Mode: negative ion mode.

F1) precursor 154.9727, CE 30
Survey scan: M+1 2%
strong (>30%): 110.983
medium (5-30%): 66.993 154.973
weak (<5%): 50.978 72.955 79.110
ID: Reads as inorganic or metal-containing ion. (p = 0.65). tR 708 s.

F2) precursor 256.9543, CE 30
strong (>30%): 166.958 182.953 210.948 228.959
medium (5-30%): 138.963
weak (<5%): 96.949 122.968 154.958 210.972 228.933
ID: Reads as inorganic or metal-containing ion. (p = 0.80). tR 713 s.

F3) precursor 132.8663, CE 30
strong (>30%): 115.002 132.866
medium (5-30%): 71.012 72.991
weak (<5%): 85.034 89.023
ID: No confident formula. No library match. The spectrum may be mixed. tR 708 s.

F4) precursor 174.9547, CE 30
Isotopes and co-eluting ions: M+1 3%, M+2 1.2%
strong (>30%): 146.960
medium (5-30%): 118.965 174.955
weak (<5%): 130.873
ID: Probably not a sample metabolite as such: calcium adduct ion, CaC3H3O6-. (p = 0.89). tR 709 s.

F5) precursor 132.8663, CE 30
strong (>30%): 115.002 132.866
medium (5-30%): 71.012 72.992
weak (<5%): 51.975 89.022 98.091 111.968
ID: No confident formula. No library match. The spectrum may be mixed. tR 711 s.

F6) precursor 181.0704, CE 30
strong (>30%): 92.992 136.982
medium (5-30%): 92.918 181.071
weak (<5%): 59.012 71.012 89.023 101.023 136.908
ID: Ion formula C6H13O6-; adduct and structure open. Much of the strong signal is not assigned to this ion. The spectrum may be mixed. tR 710 s.

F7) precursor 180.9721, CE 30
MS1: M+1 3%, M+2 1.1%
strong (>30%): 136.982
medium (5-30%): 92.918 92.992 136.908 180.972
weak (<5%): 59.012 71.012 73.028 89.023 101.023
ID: Reads as inorganic or metal-containing ion. (p = 0.80). tR 713 s.

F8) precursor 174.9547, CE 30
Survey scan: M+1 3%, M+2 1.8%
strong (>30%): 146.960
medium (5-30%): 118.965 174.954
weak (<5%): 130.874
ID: Probably not a sample metabolite as such: calcium adduct ion, CaC3H3O6-. (p = 0.89). tR 712 s.

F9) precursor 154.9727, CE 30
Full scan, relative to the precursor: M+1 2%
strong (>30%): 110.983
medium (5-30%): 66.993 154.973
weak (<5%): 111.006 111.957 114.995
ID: Reads as inorganic or metal-containing ion. (p = 0.65). tR 714 s.

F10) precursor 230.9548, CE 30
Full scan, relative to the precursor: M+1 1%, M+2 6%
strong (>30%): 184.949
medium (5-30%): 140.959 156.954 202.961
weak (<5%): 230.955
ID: Reads as inorganic or metal-containing ion. (p = 0.80). tR 711 s.

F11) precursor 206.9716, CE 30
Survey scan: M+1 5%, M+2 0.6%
strong (>30%): 118.991 [C2F5- (C2O4 lost)] 162.981 [C3F5O2- (CO2 lost)]
medium (5-30%): 206.971 [C4F5O4- (precursor)]
weak (<5%): 73.028 75.002 149.919 157.947 160.946 161.044
ID: Likely formula C4HF5O4 ([M-H]-, ion C4F5O4-). This scan alone may not settle the call. (p = 0.70). tR 711 s.

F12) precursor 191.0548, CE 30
strong (>30%): 85.028 [C4H5O2-] 87.007 [C3H3O3-] 102.947 111.007 [C5H3O3- (C2H8O3 lost)] 191.055 [C7H11O6- (precursor)]
medium (5-30%): 57.033 [C3H5O-] 129.018 [C5H5O4- (C2H6O2 lost)] 146.937
weak (<5%): 58.957 87.924 127.038 173.008
ID: [M-H]- of C7H12O6; best candidate, uncertain: Quinic acid, O=C(O)C1(O)CC(O)C(O)C(O)C1. Class: Organooxygen compounds. (p = 0.54) The spectrum may be mixed. tR 709 s.
Chance of each structure for C7H12O6 [M-H]-: Quinic acid, O=C(O)C1(O)CC(O)C(O)C(O)C1 0.54; 2,4,5-trihydroxy-6-methyloxane-2-carboxylic acid, CC1OC(O)(C(=O)O)CC(O)C1O 0.05; none of these 0.41

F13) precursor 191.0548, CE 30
strong (>30%): 87.007 [C3H3O3-] 102.947 111.007 [C5H3O3- (C2H8O3 lost)] 191.055 [C7H11O6- (precursor)]
medium (5-30%): 58.957 85.028 [C4H5O2-] 129.018 [C5H5O4- (C2H6O2 lost)] 146.937
weak (<5%): 57.033 [C3H5O-] 87.924 127.039 173.007
ID: [M-H]- of C7H12O6; best candidate, uncertain: Quinic acid, O=C(O)C1(O)CC(O)C(O)C(O)C1. Class: Organooxygen compounds. (p = 0.54) The spectrum may be mixed. tR 712 s.
Chance of each structure for C7H12O6 [M-H]-: Quinic acid, O=C(O)C1(O)CC(O)C(O)C(O)C1 0.54; 2,4,5-trihydroxy-6-methyloxane-2-carboxylic acid, CC1OC(O)(C(=O)O)CC(O)C1O 0.05; none of these 0.41

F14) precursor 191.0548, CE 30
strong (>30%): 87.007 [C3H3O3-] 102.947 111.007 [C5H3O3- (C2H8O3 lost)] 191.055 [C7H11O6- (precursor)]
medium (5-30%): 85.028 [C4H5O2-] 129.018 [C5H5O4- (C2H6O2 lost)] 146.937
weak (<5%): 57.033 [C3H5O-] 58.957 87.924 173.008
ID: [M-H]- of C7H12O6; best candidate, uncertain: Quinic acid, O=C(O)C1(O)CC(O)C(O)C(O)C1. Class: Organooxygen compounds. (p = 0.53) The spectrum may be mixed. tR 715 s.
Chance of each structure for C7H12O6 [M-H]-: Quinic acid, O=C(O)C1(O)CC(O)C(O)C(O)C1 0.53; 2,4,5-trihydroxy-6-methyloxane-2-carboxylic acid, CC1OC(O)(C(=O)O)CC(O)C1O 0.05; none of these 0.42

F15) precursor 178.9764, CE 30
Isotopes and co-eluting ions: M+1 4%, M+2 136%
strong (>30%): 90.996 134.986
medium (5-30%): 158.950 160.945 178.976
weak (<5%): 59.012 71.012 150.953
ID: Reads as inorganic or metal-containing ion. (p = 0.80). tR 710 s.

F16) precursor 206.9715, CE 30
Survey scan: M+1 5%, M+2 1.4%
strong (>30%): 118.991 [C2F5- (C2O4 lost)] 162.981 [C3F5O2- (CO2 lost)]
medium (5-30%): 206.972 [C4F5O4- (precursor)]
weak (<5%): 73.028 75.002 160.946 161.044
ID: Likely formula C4HF5O4 ([M-H]-, ion C4F5O4-). This scan alone may not settle the call. (p = 0.70). tR 708 s.

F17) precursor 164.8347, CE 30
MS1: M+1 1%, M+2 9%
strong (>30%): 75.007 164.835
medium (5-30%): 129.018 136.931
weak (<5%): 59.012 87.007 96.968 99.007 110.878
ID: Reads as inorganic or metal-containing ion. (p = 0.80). tR 715 s.

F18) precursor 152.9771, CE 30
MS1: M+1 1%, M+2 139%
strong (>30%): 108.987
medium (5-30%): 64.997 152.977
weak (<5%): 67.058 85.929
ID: Reads as inorganic or metal-containing ion. This scan alone may not settle the call. (p = 0.71). tR 710 s.

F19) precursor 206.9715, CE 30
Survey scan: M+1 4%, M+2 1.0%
strong (>30%): 118.992 [C2F5- (C2O4 lost)] 162.981 [C3F5O2- (CO2 lost)]
medium (5-30%): 206.971 [C4F5O4- (precursor)]
weak (<5%): 70.908 73.028 135.179 160.947 161.045
ID: Likely formula C4HF5O4 ([M-H]-, ion C4F5O4-). This scan alone may not settle the call. (p = 0.70). tR 714 s.

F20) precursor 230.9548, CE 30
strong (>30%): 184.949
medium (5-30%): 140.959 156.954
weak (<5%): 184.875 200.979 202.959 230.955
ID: Reads as inorganic or metal-containing ion. (p = 0.80). tR 714 s.

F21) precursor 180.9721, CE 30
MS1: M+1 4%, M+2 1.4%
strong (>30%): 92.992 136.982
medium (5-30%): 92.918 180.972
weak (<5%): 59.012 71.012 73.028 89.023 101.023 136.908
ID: Reads as inorganic or metal-containing ion. (p = 0.80). tR 710 s.

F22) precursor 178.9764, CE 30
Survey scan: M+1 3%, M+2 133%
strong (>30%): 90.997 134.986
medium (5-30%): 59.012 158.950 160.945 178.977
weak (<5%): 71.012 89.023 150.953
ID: Reads as inorganic or metal-containing ion. (p = 0.80). tR 713 s.

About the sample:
Sample origin: Homo sapiens
MS platform: Thermo Q Exactive Plus Orbitrap
Preparation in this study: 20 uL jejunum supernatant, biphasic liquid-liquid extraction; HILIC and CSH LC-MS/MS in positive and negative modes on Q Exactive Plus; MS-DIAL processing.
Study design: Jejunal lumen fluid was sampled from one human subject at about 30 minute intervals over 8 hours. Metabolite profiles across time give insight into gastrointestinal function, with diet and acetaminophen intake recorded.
Method: HILIC, negative mode
Time: time point 5
Material: jejunum lumen supernatant
Sample: factor: Time point 5
Study: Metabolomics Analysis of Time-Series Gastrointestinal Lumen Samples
